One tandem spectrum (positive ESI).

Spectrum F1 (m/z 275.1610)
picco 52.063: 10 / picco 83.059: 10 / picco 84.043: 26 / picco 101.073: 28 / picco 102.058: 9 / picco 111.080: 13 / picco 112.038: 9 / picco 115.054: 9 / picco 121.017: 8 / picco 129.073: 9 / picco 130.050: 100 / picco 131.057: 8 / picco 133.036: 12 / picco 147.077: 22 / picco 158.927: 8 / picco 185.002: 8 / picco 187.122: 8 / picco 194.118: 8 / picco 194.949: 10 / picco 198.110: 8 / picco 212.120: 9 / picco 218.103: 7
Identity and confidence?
Best ion formula, uncertain: C12H23N2O5+. Retention 1.9 min.
Assigned peaks: m/z 84.043 C4H6NO+; m/z 101.073 C4H9N2O+; m/z 111.080 C7H11O+; m/z 112.038 C5H6NO2+; m/z 115.054 C9H7+; m/z 130.050 C5H8NO3+; m/z 147.077 C5H11N2O3+; m/z 194.118 C11H16NO2+; m/z 218.103 C9H16NO5+

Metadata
Organism or sample type: Homo sapiens
MS platform: maXis
Material: breast milk
Method: RPLC positive mode, maXis impact HD
Project: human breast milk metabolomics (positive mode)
